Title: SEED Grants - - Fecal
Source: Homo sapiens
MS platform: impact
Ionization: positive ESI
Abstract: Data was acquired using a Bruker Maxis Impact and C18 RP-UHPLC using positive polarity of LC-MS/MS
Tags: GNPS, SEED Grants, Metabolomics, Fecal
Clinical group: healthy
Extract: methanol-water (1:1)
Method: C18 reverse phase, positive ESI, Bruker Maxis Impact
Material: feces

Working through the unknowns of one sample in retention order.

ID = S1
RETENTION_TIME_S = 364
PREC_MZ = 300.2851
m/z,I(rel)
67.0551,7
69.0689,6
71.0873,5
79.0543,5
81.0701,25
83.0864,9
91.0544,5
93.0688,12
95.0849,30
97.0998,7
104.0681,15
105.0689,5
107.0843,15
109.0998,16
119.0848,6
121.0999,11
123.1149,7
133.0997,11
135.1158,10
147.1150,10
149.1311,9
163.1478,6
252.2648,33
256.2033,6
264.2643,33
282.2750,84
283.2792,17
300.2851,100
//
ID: Mass differences fit H2O to 282.2750, 2 H2O to 264.2643. Fragments with one fitting formula: 97.0998 C7H13+, 83.0864 C6H11+, 71.0873 C5H11+, 69.0689 C5H9+, 67.0551 C5H7+.

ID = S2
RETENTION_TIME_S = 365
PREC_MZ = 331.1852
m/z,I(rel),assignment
105.0330,26,
149.0583,100,C7H10NaO2+
150.0609,12,
157.0624,5,C9H10NaO+
165.0876,6,C8H14NaO2+
173.0581,21,C9H10NaO2+
187.0728,7,C10H12NaO2+
191.1040,25,C10H16NaO2+
197.0938,20,C12H14NaO+
203.1026,10,C11H16NaO2+
205.1195,10,C11H18NaO2+
211.1098,6,C13H16NaO+
215.1039,88,C12H16NaO2+
216.1081,13,
217.1190,12,C12H18NaO2+
225.1238,24,C14H18NaO+
226.1264,5,
229.1186,15,C13H18NaO2+
242.1268,6,
243.1342,26,C14H20NaO2+
245.1474,9,
267.1710,36,C17H24NaO+
268.1725,5,
285.1806,62,C17H26NaO2+
286.1821,8,
313.1750,6,C18H26NaO3+
329.1677,5,
331.1862,8,C18H28NaO4+ (precursor)
//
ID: Ion formula probably C18H28NaO4+. This scan alone may not settle the call. Confidence 0.50.
Possible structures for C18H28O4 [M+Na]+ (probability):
- 26% 2-(2-heptoxyethoxy)ethyl benzoate, CCCCCCCOCCOCCOC(=O)c1ccccc1
- 74% other

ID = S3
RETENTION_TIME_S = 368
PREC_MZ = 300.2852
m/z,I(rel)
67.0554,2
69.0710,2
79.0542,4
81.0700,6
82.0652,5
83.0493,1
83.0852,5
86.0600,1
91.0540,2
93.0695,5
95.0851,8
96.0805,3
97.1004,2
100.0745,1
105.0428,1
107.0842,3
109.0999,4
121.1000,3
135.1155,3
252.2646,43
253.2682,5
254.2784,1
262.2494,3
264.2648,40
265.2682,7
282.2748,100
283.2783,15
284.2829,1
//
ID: Mass differences fit H2O to 282.2748, 2 H2O to 264.2648.

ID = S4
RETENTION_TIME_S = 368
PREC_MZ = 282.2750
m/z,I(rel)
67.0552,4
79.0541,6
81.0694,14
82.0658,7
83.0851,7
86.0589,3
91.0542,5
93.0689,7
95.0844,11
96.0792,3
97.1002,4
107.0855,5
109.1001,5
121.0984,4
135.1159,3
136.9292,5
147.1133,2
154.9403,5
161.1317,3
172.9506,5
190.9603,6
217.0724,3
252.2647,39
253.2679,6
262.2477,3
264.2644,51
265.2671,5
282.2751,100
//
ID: Mass differences fit H2O to 264.2644, CH2O to 252.2647. Fragments with one fitting formula: 97.1002 C7H13+, 86.0589 C4H8NO+, 67.0552 C5H7+.

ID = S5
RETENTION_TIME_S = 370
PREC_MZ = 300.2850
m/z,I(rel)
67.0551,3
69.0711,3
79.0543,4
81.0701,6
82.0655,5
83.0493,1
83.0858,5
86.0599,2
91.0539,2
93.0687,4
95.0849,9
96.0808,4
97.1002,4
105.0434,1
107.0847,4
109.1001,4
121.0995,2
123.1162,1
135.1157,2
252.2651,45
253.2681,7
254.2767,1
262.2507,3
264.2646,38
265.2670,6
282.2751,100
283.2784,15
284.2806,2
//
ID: Mass differences fit H2O to 282.2751, 2 H2O to 264.2646.

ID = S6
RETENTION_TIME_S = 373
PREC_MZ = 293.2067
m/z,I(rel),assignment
79.0541,7,C6H7+
81.0322,8,
81.0694,13,
91.0537,7,
93.0698,9,C7H9+
95.0484,45,
95.0848,24,
105.0680,12,
107.0493,8,C7H7O+
107.0832,10,
109.0643,7,
117.0686,8,
119.0852,9,
121.0619,9,C6H10NaO+
123.0777,6,C6H12NaO+
131.0852,9,
133.0999,7,
135.1155,10,
145.0989,9,
149.0944,15,C8H14NaO+
151.1098,85,C8H16NaO+
152.1126,11,
159.1140,8,
163.1105,16,C9H16NaO+
165.1249,12,C9H18NaO+
177.1249,7,C10H18NaO+
291.1868,8,
293.2065,100,C16H30NaO3+ (precursor)
//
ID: Ion formula probably C16H30NaO3+. This scan alone may not settle the call. Confidence 0.65.

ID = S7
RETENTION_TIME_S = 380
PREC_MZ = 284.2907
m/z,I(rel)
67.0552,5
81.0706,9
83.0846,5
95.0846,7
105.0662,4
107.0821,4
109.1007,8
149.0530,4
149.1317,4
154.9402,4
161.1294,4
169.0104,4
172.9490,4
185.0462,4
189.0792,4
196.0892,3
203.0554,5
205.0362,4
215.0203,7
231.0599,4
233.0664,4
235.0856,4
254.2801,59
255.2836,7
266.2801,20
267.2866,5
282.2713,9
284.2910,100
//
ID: Mass differences fit H2O to 266.2801, CH2O to 254.2801. Fragments with one fitting formula: 83.0846 C6H11+, 67.0552 C5H7+.

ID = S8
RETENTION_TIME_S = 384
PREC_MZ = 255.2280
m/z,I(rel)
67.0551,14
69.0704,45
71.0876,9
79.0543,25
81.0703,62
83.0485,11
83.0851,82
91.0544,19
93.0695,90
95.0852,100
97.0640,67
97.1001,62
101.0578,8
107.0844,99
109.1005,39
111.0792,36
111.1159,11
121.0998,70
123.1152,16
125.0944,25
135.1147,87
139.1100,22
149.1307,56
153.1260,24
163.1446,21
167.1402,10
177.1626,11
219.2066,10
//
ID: Mass differences fit 2 H2O to 219.2066. Fragments with one fitting formula: 111.1159 C8H15+, 97.1001 C7H13+.

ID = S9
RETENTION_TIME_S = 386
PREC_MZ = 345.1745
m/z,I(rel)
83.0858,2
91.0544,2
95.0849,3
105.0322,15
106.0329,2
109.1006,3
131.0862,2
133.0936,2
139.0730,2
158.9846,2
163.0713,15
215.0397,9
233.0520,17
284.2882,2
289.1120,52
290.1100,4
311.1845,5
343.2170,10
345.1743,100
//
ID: Mass differences fit C4H8 to 289.1120. Tentative formulas, best first: C18H25N4OS+ 0.12.

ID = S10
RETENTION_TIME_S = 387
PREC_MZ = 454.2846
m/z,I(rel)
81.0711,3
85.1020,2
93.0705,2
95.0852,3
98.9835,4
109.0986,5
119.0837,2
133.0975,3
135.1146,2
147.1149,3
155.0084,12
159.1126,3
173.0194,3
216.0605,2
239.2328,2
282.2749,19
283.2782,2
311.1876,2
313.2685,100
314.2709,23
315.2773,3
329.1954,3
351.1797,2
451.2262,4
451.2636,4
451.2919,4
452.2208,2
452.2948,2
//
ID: Ion formula probably C24H40NO7+. The call may need more than this one scan. Much of the strong signal is not assigned to this ion.

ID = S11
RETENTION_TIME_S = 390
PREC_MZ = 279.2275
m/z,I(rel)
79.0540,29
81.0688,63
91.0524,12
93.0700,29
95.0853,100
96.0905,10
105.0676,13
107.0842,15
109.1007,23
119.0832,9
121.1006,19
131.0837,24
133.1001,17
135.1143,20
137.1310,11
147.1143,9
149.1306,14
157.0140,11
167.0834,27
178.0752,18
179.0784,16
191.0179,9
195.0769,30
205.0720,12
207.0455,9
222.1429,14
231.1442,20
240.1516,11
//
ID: Tentative formulas, best first: C13H31N2O4+ 0.18.

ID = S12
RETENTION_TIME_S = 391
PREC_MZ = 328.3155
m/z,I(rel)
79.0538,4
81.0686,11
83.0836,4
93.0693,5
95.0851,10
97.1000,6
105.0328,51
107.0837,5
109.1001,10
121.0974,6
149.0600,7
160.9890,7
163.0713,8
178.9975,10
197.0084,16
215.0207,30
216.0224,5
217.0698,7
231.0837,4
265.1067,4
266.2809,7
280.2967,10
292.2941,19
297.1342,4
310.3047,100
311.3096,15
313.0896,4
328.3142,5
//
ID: Mass differences fit H2O to 310.3047, 2 H2O to 292.2941. Fragments with one fitting formula: 97.1000 C7H13+.

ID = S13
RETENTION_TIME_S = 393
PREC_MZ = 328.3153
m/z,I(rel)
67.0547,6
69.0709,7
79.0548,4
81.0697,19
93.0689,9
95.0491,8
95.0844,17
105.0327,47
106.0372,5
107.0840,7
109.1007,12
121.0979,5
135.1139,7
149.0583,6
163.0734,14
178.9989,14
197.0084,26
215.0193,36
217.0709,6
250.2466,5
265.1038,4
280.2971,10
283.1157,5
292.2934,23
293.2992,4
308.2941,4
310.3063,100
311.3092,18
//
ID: Mass differences fit H2O to 310.3063, 2 H2O to 292.2934. Fragments with one fitting formula: 69.0709 C5H9+.

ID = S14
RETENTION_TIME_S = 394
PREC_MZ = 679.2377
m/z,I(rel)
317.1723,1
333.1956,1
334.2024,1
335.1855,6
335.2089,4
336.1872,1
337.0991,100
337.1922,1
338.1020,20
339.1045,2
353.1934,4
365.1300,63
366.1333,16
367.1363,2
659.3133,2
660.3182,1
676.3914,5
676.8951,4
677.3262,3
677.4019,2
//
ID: Tentative formulas, best first: C36H39O13+ 0.25.

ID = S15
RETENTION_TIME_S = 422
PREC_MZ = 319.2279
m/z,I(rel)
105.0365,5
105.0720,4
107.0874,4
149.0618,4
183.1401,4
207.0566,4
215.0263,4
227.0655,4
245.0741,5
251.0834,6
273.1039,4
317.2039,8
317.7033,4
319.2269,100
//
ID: Ion formula probably C20H31O3+. This scan alone may not settle the call.

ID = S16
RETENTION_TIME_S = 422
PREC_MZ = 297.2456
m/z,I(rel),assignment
67.0574,8,
79.0564,14,C6H7+
81.0721,32,C6H9+
83.0880,13,
91.0562,9,C7H7+
93.0719,29,C7H9+
95.0874,53,C7H11+
97.0678,10,
105.0714,7,C8H9+
107.0868,30,C8H11+
109.1027,31,C8H13+
119.0887,7,
121.1034,26,C9H13+
123.1181,8,C9H15+
131.0876,9,C10H11+
135.1190,41,C10H15+
139.1141,9,C9H15O+
149.0986,8,
149.1338,8,C11H17+
153.1298,57,C10H17O+
155.1451,11,C10H19O+
169.1247,57,C10H17O2+
169.1621,29,
181.1600,9,C12H21O+
183.1402,100,C11H19O2+
184.1442,10,
251.2403,24,C17H31O+
279.2358,9,C18H31O2+
//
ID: Composition C18H33O3+; not identified further. This scan alone may not settle the call. Confidence 0.96.

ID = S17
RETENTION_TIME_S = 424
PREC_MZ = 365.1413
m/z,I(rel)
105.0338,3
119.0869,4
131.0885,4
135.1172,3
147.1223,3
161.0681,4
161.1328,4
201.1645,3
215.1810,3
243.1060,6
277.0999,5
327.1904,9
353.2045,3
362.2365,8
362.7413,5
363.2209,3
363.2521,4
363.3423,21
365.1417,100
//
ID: Ion formula probably C20H22NaO5+. This scan alone may not settle the call.

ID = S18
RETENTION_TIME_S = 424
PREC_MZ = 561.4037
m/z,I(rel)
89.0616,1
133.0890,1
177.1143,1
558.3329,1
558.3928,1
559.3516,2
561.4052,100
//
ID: Ion formula probably C28H58NaO9+. This scan alone may not settle the call.

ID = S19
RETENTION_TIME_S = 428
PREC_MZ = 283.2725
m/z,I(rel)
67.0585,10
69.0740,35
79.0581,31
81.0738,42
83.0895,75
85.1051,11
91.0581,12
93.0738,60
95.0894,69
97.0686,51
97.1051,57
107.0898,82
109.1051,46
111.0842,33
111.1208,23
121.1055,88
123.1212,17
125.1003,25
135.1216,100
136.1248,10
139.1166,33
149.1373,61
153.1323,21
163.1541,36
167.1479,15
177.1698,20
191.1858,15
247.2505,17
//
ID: Mass differences fit 2 H2O to 247.2505.
